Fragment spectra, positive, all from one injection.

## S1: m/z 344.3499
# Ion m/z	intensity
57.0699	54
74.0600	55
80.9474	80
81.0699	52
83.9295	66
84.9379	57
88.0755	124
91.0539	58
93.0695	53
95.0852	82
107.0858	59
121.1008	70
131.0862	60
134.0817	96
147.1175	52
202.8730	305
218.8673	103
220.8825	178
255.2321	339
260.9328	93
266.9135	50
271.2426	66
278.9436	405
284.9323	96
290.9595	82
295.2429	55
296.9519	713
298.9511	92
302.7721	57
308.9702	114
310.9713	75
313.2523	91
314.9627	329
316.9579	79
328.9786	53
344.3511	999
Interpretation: Fragments with one fitting formula: 134.0817 C5H12NO3+, 131.0862 C10H11+, 121.1008 C9H13+, 107.0858 C8H11+, 95.0852 C7H11+, 93.0695 C7H9+, 91.0539 C7H7+, 88.0755 C4H10NO+, 81.0699 C6H9+, 74.0600 C3H8NO+, 57.0699 C4H9+. No formula scored well. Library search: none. The spectrum may be mixed. Elutes at 1026 s. Energy setting: 32.

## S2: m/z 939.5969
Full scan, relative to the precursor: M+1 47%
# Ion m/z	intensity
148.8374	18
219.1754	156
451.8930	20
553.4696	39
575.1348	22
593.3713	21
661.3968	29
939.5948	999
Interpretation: [M+Na]+ of C56H84O10; best candidate, uncertain: CC(C)(C)c1cc(CCC(=O)OCC(CO)(COC(=O)CCc2cc(C(C)(C)C)c(O)c(C(C)(C)C)c2)COC(=O)CCc2cc(C(C)(C)C)c(O)c(C(C)(C)C)c2)cc(C(C)(C)C)c1O. A better scan would help confirm this. Elutes at 1026 s. Energy setting: 32.
Candidates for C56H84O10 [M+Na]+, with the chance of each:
  CC(C)(C)c1cc(CCC(=O)OCC(CO)(COC(=O)CCc2cc(C(C)(C)C)c(O)c(C(C)(C)C)c2)COC(=O)CCc2cc(C(C)(C)C)c(O)c(C(C)(C)C)c2)cc(C(C)(C)C)c1O: 0.62
  other: 0.38
Peaks:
  219.1754: C15H23O+
  661.3968: C37H57O10+
  939.5948: C56H84NaO10+ precursor

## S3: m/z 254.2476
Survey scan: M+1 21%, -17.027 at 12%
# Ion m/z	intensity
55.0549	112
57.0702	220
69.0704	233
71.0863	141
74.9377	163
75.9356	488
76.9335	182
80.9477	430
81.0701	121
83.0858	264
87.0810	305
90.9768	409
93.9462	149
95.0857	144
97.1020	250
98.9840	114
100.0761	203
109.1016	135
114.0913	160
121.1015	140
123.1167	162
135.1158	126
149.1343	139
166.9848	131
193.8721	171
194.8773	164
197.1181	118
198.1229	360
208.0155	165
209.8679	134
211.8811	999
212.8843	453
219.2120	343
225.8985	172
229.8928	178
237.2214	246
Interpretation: Neutral losses: NH3 to 237.2214. Fragments with one fitting formula: 123.1167 C9H15+, 114.0913 C6H12NO+, 109.1016 C8H13+, 100.0761 C5H10NO+, 95.0857 C7H11+, 87.0810 C5H11O+, 83.0858 C6H11+, 81.0701 C6H9+, 69.0704 C5H9+, 57.0702 C4H9+. No formula scored well. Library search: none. Elutes at 1026 s. Energy setting: 32.

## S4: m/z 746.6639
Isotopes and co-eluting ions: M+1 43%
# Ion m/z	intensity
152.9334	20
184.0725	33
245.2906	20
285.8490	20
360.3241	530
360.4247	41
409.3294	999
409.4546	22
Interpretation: Ranked ion formulas (unconfirmed): C45H89NNaO5+, score 0.11. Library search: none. Elutes at 1026 s. Energy setting: 32.

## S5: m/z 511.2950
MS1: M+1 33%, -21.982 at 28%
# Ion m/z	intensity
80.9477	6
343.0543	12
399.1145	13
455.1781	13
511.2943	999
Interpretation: Composition C29H45NaO4P+; not identified further. Another ion of the same compound would help confirm this. Elutes at 1024 s. Energy setting: 32.

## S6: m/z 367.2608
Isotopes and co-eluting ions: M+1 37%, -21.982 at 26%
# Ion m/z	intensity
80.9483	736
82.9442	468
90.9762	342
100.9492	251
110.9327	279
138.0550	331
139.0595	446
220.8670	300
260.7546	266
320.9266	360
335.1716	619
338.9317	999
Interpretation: Composition C23H36NaO2+; not identified further. Another ion of the same compound would help confirm this. Elutes at 1022 s. Energy setting: 32.

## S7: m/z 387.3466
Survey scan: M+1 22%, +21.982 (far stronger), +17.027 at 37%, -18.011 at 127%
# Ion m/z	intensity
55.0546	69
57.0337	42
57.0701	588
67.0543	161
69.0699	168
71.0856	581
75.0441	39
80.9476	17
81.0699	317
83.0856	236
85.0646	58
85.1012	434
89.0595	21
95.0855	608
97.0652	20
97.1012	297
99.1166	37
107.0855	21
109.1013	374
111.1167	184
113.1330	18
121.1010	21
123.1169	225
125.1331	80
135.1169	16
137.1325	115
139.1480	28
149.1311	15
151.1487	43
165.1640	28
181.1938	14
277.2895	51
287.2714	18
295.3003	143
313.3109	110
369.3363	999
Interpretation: Tentatively the lipid MG 20:0 (C23H46O4, [M+H]+). Elutes at 1026 s. Energy setting: 32.
Peaks:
  55.0546: C4H7+
  57.0337: C3H5O+
  57.0701: C4H9+
  67.0543: C5H7+
  69.0699: C5H9+
  71.0856: C5H11+
  81.0699: C6H9+
  83.0856: C6H11+
  85.0646: C5H9O+
  85.1012: C6H13+
  95.0855: C7H11+
  97.1012: C7H13+
  109.1013: C8H13+
  111.1167: C8H15+
  123.1169: C9H15+
  125.1331: C9H17+
  137.1325: C10H17+
  151.1487: C11H19+
  277.2895: C20H37+ (C3H10O4 lost)
  295.3003: C20H39O+ (C3H8O3 lost)
  313.3109: C20H41O2+ (C3H6O2 lost)
  369.3363: C23H45O3+ (H2O lost)

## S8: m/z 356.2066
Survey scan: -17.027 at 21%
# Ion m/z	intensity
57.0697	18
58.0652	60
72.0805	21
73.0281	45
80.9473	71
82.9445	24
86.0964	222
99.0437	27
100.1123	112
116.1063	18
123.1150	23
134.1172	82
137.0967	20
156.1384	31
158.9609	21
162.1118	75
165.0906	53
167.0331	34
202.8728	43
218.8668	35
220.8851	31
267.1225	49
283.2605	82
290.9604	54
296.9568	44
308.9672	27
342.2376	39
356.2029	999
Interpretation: Fragments with one fitting formula: 156.1384 C9H18NO+, 137.0967 C9H13O+, 134.1172 C6H16NO2+, 100.1123 C6H14N+, 86.0964 C5H12N+, 73.0281 C3H5O2+, 72.0805 C4H10N+, 58.0652 C3H8N+, 57.0697 C4H9+. Commonly read as 86.0964 (leucine or isoleucine immonium), though other structures fit. No formula scored well. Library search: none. Elutes at 1023 s. Energy setting: 32.

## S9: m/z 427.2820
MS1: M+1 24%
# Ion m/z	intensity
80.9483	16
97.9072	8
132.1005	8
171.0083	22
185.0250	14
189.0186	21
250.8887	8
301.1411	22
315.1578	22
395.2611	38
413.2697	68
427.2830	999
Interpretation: Tentative composition C25H40NaO4+. Elutes at 1023 s. Energy setting: 32.

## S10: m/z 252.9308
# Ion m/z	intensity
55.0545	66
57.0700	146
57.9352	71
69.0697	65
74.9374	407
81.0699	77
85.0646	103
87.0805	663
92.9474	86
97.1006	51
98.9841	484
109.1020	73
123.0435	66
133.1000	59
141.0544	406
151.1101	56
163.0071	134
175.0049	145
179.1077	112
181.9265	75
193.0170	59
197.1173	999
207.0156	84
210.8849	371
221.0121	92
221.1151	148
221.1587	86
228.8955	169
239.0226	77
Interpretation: Neutral losses: C3H6 to 210.8849. No formula scored well. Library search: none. The spectrum may be mixed. Elutes at 1025 s. Energy setting: 32.

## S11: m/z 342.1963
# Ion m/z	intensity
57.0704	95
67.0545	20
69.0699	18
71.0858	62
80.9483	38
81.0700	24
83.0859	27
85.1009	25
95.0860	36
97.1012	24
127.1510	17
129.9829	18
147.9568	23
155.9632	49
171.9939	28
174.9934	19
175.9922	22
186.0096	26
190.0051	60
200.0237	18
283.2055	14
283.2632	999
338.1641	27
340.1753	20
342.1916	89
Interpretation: Fragments with one fitting formula: 71.0858 C5H11+, 57.0704 C4H9+. No formula scored well. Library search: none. The spectrum may be mixed. Elutes at 1023 s. Energy setting: 32.

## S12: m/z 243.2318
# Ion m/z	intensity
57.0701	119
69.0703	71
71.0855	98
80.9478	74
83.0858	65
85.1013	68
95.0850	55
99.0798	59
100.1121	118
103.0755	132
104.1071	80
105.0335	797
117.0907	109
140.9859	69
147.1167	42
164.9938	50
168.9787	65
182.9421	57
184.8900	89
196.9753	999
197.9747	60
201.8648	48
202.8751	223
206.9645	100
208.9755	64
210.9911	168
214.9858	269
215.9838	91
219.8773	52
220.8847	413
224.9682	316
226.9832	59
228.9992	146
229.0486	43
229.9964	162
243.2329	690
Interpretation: Ion C15H31O2+, likely [M+H]+ of C15H30O2; structure open. Much of the strong signal is not assigned to this ion. The spectrum may be mixed. Elutes at 1022 s. Energy setting: 32.

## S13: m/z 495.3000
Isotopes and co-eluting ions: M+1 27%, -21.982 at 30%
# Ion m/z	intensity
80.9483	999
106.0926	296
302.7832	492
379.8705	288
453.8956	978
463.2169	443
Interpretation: Composition C29H45NaO3P+; not identified further. Another ion of the same compound would help confirm this. Elutes at 1023 s. Energy setting: 32.

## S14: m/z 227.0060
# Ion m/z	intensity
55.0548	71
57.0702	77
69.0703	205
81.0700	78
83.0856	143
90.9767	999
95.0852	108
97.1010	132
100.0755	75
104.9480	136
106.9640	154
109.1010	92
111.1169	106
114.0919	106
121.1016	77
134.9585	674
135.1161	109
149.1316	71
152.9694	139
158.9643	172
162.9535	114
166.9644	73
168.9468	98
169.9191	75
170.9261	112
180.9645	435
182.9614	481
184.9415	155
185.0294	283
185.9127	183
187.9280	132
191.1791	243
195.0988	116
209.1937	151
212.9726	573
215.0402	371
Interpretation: Reads as inorganic or metal-containing ion. The spectrum may be mixed. Elutes at 1025 s. Energy setting: 32.

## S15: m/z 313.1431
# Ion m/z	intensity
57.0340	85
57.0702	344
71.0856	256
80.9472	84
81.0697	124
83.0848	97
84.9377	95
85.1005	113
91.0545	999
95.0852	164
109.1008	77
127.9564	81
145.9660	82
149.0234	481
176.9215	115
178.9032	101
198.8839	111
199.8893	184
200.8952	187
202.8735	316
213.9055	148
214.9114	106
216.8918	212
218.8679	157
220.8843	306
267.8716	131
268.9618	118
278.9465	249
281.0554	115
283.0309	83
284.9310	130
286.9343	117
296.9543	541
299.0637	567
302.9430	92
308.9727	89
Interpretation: Tentatively Benzyl butyl phthalate, CCCCOC(=O)c1ccccc1C(=O)OCc1ccccc1 or a related isomer (C19H20O4, [M+H]+). The spectrum may be mixed. Elutes at 1025 s. Energy setting: 32.

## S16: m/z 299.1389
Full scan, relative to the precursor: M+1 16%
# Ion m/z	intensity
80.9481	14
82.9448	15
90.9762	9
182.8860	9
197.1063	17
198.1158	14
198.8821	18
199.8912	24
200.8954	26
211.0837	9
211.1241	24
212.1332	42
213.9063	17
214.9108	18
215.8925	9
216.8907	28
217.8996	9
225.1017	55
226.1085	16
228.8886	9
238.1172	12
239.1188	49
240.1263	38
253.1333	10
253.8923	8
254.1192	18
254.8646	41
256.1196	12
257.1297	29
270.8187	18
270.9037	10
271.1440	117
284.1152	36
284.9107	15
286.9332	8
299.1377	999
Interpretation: Tentative composition C17H19N2O3+. Elutes at 1024 s. Energy setting: 32.

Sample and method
Species: Homo sapiens
Acquired on: Thermo Q Exactive HF-X Orbitrap
Sample: clinical group: low semen quality; birth outcome: Not-live birth; material: seminal plasma; chromatography: Reversed phase; Acquity UPLC HSS T3 C18 (100 x 2.1mm, 1.8um); seminal quality: LSQ
Title: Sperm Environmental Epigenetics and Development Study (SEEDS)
